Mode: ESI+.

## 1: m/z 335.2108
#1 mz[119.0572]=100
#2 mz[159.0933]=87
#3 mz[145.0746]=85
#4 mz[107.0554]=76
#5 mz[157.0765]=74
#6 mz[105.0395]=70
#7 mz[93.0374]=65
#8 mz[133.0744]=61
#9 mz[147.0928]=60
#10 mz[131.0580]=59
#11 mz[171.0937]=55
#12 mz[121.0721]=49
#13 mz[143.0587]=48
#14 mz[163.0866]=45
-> Low-mass fragments fit 157.0765 C10H9N2+. No confident formula. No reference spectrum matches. Retention time: 3.8 min.

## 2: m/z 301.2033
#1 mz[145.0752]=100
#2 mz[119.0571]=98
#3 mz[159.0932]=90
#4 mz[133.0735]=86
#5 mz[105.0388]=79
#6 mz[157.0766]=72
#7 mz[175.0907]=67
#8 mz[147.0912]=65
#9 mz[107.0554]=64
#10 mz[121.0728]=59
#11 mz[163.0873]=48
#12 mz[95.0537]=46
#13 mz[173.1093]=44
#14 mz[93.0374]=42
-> Low-mass fragments fit 157.0766 C10H9N2+, 147.0912 C9H11N2+. No confident formula. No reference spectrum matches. Retention time: 3.8 min.

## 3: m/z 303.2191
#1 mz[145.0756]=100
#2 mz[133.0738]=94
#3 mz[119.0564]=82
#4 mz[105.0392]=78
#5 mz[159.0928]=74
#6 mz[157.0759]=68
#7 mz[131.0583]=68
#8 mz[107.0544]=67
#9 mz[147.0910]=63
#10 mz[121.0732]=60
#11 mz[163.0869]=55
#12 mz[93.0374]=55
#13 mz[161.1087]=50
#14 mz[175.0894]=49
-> Low-mass fragments fit 157.0759 C10H9N2+, 147.0910 C9H11N2+, 145.0756 C9H9N2+. No confident formula. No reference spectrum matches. Retention time: 3.8 min.

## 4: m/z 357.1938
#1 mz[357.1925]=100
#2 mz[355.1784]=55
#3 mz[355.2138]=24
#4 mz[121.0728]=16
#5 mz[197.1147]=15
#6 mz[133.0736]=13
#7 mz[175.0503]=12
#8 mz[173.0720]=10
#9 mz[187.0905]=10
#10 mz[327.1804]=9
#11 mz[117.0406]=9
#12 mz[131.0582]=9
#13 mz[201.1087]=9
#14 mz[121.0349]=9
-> No confident formula. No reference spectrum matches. Retention time: 3.8 min.

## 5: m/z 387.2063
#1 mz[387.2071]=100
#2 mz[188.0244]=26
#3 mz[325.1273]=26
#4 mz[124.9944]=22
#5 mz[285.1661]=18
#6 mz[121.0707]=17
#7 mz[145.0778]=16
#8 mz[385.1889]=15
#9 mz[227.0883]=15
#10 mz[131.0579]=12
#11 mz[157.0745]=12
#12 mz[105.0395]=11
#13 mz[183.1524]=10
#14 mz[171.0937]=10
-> No confident formula. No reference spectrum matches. Retention time: 3.9 min.

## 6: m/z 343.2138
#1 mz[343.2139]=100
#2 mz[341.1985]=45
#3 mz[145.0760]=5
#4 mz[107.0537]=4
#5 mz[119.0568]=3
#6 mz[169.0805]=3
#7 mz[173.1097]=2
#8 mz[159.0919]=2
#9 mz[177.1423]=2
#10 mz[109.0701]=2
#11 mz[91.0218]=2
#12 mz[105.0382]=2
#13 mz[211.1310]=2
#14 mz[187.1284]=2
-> Candidate ion formulas, none certain: C19H27N4O2+, score 0.55. The first would be C19H26N4O2 as [M+H]+. Under C19H27N4O2+: assigned ions: 159.0919 C10H11N2+, 145.0760 C9H9N2+. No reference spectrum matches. Retention time: 3.9 min.

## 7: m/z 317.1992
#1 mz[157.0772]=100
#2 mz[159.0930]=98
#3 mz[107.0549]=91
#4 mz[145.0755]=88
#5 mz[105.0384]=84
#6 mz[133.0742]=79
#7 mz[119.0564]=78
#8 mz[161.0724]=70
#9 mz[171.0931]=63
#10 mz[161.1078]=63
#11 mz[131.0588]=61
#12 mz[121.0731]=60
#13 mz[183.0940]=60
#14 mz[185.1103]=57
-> Low-mass fragments fit 161.1078 C10H13N2+, 145.0755 C9H9N2+. No confident formula. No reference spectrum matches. Retention time: 4.0 min.

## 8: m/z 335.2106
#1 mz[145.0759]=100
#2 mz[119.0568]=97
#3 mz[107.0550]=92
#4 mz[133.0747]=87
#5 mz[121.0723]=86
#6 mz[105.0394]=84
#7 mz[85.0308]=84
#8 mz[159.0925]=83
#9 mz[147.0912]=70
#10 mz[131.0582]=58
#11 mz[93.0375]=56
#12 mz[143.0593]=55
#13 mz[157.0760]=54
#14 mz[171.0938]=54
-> Low-mass fragments fit 157.0760 C10H9N2+, 147.0912 C9H11N2+, 145.0759 C9H9N2+. No confident formula. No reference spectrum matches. Retention time: 4.2 min.

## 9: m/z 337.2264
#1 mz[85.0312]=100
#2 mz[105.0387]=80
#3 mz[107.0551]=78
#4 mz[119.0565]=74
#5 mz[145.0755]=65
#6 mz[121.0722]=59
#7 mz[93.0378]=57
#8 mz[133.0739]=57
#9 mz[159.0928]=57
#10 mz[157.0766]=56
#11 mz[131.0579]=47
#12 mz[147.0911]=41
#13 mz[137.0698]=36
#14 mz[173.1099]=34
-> Low-mass fragments fit 157.0766 C10H9N2+, 147.0911 C9H11N2+, 145.0755 C9H9N2+. No confident formula. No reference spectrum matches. Retention time: 4.2 min.

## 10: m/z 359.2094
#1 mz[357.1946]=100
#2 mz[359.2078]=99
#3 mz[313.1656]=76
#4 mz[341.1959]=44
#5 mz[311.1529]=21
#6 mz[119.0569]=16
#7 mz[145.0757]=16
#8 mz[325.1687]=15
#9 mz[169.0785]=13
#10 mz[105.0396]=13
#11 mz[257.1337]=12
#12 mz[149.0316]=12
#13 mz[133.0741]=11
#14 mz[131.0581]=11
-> Low-mass fragments fit 145.0757 C9H9N2+. No confident formula. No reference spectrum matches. Retention time: 4.2 min.

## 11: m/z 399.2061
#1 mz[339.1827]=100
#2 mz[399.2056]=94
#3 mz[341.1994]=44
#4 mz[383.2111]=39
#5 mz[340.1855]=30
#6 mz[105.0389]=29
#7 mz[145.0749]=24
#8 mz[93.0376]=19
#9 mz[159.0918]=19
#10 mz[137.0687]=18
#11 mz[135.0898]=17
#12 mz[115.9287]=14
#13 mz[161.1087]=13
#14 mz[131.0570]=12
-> Low-mass fragments fit 159.0918 C10H11N2+. Possible markers: 159.0918 (tryptophan immonium). No confident formula. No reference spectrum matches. Retention time: 4.2 min.

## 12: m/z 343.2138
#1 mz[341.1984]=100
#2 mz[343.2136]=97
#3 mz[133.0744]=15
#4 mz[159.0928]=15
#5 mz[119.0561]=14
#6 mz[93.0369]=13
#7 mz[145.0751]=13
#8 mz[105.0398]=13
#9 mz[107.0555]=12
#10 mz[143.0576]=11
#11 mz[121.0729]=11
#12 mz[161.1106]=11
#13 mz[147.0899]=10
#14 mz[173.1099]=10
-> Candidate ion formulas, none certain: C19H27N4O2+, score 0.10. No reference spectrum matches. Retention time: 4.3 min.

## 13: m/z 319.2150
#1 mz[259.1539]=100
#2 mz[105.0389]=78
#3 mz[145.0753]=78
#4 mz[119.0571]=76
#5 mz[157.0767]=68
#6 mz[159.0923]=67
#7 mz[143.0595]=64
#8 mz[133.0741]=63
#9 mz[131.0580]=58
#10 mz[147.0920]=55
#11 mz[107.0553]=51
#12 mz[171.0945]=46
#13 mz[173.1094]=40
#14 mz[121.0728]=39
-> Low-mass fragments fit 159.0923 C10H11N2+, 147.0920 C9H11N2+. Possible markers: 159.0923 (tryptophan immonium). No confident formula. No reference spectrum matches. Retention time: 4.3 min.

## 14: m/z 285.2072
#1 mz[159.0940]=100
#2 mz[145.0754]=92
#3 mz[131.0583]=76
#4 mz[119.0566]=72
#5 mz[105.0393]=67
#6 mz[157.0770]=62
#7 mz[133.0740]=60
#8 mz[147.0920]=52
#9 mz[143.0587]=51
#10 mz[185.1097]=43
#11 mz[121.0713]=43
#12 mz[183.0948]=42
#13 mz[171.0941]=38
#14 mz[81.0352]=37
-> Low-mass fragments fit 147.0920 C9H11N2+, 145.0754 C9H9N2+. No confident formula. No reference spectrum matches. Retention time: 4.3 min.

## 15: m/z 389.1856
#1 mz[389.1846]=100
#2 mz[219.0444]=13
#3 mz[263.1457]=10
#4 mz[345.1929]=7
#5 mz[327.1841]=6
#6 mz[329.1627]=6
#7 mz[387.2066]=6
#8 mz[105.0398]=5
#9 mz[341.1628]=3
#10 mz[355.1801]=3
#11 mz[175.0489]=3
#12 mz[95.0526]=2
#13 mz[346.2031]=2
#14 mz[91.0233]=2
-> Tentative composition C24H25N2O3+. This scan alone may not settle the call. Retention time: 4.4 min.

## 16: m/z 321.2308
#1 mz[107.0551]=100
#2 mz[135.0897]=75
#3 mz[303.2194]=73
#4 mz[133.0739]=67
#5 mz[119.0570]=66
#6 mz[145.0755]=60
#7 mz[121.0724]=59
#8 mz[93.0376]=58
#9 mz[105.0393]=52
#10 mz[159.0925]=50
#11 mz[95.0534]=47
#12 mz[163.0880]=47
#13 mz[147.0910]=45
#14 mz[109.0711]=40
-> Neutral losses: H2O to 303.2194. Low-mass fragments fit 147.0910 C9H11N2+, 145.0755 C9H9N2+. No confident formula. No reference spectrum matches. Retention time: 4.4 min.

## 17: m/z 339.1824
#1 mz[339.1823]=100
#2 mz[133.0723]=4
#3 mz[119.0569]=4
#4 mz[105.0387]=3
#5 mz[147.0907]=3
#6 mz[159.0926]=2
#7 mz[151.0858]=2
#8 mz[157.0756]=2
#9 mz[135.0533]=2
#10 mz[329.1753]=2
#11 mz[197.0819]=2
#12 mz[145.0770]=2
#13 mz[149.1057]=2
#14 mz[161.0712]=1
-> Tentative composition C19H23N4O2+. This scan alone may not settle the call. Retention time: 4.4 min.

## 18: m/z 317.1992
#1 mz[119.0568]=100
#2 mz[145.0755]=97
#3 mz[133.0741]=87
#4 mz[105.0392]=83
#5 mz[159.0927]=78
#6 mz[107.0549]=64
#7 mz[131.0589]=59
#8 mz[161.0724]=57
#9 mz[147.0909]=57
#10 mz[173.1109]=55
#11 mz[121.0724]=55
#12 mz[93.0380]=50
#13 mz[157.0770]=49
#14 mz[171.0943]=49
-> Low-mass fragments fit 145.0755 C9H9N2+. No confident formula. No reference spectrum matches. Retention time: 4.5 min.

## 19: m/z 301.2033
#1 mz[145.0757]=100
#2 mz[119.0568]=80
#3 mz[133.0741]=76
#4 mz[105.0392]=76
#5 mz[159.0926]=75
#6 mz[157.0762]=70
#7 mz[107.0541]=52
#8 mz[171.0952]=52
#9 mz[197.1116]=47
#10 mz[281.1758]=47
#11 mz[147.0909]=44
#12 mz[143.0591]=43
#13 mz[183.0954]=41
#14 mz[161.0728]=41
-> Low-mass fragments fit 157.0762 C10H9N2+, 145.0757 C9H9N2+. No confident formula. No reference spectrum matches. Retention time: 4.5 min.

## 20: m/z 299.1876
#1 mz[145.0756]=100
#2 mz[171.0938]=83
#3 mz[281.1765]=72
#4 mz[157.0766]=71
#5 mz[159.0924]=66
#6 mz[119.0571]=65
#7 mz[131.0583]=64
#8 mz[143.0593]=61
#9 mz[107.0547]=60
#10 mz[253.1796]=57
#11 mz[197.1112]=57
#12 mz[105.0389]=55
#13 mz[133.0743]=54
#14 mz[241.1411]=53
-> Neutral losses: H2O to 281.1765. Low-mass fragments fit 157.0766 C10H9N2+, 145.0756 C9H9N2+. No confident formula. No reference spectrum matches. Retention time: 4.5 min.

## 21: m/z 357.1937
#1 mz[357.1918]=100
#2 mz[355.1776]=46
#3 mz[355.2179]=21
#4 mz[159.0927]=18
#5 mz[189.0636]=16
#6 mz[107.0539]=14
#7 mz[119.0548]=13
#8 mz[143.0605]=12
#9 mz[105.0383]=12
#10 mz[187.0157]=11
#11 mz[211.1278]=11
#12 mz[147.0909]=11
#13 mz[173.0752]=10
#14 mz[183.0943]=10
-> Tentative composition C19H25N4O3+. This ion alone may not settle the call. Retention time: 4.6 min.

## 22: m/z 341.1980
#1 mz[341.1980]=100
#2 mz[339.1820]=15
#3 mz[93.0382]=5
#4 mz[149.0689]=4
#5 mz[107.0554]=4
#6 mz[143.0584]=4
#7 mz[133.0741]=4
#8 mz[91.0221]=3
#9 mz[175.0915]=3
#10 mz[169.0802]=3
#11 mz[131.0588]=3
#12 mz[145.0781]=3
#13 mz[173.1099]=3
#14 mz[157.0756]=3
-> Low-mass fragments fit 157.0756 C10H9N2+. No confident formula. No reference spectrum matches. Retention time: 4.6 min.

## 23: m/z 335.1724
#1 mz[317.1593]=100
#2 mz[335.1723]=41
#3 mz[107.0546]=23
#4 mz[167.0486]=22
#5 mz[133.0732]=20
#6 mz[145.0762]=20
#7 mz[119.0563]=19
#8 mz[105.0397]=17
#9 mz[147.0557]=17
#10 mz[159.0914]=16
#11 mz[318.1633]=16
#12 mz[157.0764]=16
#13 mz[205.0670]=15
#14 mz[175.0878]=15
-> Low-mass fragments fit 159.0914 C10H11N2+, 157.0764 C10H9N2+, 145.0762 C9H9N2+. Possible markers: 159.0914 (tryptophan immonium). No confident formula. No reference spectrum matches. Retention time: 4.6 min.

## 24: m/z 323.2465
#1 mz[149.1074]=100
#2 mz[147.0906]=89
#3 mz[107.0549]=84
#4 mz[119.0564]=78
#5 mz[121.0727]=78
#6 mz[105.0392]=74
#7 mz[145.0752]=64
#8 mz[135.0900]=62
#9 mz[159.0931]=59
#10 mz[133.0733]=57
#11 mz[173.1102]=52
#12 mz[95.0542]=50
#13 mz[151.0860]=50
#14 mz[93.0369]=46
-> Low-mass fragments fit 149.1074 C9H13N2+. No confident formula. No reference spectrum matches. Retention time: 4.6 min.

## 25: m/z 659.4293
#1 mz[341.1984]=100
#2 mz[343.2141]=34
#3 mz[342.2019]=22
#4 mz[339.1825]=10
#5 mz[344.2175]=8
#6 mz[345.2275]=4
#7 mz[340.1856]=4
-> Tentative composition C40H60NaO6+. This ion alone may not settle the call. Retention time: 4.8 min.

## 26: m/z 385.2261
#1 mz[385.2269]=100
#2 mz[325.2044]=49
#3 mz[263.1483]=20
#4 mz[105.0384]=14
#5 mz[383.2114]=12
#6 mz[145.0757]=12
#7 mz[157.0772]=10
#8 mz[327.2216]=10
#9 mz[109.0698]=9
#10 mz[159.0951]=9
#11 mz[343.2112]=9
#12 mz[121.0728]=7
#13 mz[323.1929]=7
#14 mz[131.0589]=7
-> Neutral losses: C2H4O2 to 325.2044. Low-mass fragments fit 145.0757 C9H9N2+. No confident formula. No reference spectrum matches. Retention time: 4.8 min.

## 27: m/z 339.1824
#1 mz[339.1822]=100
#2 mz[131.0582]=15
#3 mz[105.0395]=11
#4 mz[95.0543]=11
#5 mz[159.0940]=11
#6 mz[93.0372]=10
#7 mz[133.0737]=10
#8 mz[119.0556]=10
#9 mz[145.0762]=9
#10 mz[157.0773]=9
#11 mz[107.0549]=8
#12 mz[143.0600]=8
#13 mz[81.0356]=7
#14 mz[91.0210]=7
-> Tentative composition C18H27O6+. Possibly formed in the source. Retention time: 4.8 min.

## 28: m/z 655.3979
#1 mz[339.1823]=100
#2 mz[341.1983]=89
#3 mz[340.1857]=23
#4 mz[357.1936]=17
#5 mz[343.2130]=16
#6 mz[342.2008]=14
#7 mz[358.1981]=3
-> Tentative composition C40H56NaO6+. Retention time: 4.8 min.

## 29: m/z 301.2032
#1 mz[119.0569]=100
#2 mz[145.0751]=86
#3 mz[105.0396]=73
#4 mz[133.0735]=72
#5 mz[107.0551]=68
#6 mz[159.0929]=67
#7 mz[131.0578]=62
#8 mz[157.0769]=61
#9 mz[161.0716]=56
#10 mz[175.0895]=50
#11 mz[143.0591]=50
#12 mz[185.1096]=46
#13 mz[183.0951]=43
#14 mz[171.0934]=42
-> No confident formula. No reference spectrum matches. Retention time: 4.8 min.

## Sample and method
Species: Sarcophyton glaucum
Acquired on: maXis
Sample metadata: extract: dichloromethane-methanol (1:1); method: C18 reverse phase, ESI positive, maXis; genotype: clade F; latitude and longitude as deposited: 7.27 N, 134.53 E; material: soft coral tissue, dried
Dataset: Sarcophyton coral samples from Palau
Tags: coral
